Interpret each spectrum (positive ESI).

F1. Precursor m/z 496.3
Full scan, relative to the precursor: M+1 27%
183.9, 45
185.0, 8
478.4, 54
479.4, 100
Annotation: Ion formula probably C24H51NO7P+. The call may need more than this one scan. Retention time: 90.3 min. Energy setting: 35.

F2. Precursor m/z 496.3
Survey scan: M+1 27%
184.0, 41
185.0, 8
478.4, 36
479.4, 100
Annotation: Ion formula probably C24H51NO7P+. The call may need more than this one scan. Retention time: 90.4 min. Energy setting: 35.

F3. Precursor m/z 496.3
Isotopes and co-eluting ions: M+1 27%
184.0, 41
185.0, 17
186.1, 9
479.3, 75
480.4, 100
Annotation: Ion formula probably C24H51NO7P+. The call may need more than this one scan. Retention time: 90.4 min. Energy setting: 35.

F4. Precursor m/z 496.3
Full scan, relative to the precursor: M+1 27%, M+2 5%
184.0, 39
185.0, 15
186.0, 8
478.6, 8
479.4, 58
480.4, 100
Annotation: Ion formula probably C24H51NO7P+. The call may need more than this one scan. Retention time: 90.5 min. Energy setting: 35.

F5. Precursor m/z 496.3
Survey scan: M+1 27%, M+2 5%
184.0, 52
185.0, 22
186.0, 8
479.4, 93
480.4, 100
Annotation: Ion formula probably C24H51NO7P+. The call may need more than this one scan. Retention time: 90.5 min. Energy setting: 35.

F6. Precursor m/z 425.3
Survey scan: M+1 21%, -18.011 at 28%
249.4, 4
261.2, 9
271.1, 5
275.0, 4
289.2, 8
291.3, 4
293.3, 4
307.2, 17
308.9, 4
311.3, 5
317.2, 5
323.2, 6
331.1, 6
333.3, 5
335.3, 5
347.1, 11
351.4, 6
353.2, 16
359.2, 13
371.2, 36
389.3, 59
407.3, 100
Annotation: Ion formula probably C24H41O6+. The call may need more than this one scan. Retention time: 90.7 min. Energy setting: 35.

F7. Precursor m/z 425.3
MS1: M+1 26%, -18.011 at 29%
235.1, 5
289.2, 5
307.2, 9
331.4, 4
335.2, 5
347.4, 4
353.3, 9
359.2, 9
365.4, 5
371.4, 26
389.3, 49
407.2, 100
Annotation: Ion formula probably C24H41O6+. The call may need more than this one scan. Retention time: 90.8 min. Energy setting: 35.

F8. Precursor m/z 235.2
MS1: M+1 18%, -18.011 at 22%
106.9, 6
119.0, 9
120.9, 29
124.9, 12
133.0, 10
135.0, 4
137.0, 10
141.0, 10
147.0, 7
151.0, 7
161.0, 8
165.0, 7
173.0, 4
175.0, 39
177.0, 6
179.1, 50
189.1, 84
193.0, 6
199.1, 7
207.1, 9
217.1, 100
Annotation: Ion formula probably C15H23O2+. The call may need more than this one scan. Retention time: 90.9 min. Energy setting: 35.

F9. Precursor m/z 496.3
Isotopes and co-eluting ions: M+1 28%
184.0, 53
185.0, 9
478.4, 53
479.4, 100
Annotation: Ion formula probably C24H51NO7P+. The call may need more than this one scan. Retention time: 90.9 min. Energy setting: 35.

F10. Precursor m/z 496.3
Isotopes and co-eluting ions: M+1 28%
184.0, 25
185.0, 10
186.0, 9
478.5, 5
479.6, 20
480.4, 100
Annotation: Ion formula probably C24H51NO7P+. The call may need more than this one scan. Retention time: 90.9 min. Energy setting: 35.

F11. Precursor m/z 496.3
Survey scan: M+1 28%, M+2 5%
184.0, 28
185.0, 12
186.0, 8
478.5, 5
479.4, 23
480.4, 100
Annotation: Ion formula probably C24H51NO7P+. The call may need more than this one scan. Retention time: 91.0 min. Energy setting: 35.

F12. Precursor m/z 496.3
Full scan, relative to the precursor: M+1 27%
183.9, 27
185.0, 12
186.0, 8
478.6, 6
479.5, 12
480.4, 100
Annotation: Ion formula probably C24H51NO7P+. The call may need more than this one scan. Retention time: 91.1 min. Energy setting: 35.

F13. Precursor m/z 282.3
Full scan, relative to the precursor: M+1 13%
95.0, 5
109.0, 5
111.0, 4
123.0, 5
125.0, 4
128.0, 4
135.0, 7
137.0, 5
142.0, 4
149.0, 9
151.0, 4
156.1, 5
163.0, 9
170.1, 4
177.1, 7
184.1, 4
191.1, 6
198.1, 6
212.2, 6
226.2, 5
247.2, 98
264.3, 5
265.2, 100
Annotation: Ion formula probably C18H36NO+. The call may need more than this one scan. Retention time: 91.2 min. Energy setting: 35.

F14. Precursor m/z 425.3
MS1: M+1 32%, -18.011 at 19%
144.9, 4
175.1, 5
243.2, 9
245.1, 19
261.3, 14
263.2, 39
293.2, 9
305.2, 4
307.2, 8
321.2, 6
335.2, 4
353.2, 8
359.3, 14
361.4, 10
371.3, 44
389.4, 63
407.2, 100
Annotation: Ion formula probably C24H41O6+. The call may need more than this one scan. Retention time: 91.2 min. Energy setting: 35.

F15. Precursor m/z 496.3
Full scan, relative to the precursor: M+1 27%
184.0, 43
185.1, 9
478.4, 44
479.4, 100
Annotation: Ion formula probably C24H51NO7P+. The call may need more than this one scan. Retention time: 91.3 min. Energy setting: 35.

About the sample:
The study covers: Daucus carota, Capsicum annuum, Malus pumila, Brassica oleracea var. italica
MS platform: LTQ-FT (Thermo Fisher Scientific)
This injection: tissue: root; isolate: KDRI2022_SE62_KP003; organism: Daucus carota
Title: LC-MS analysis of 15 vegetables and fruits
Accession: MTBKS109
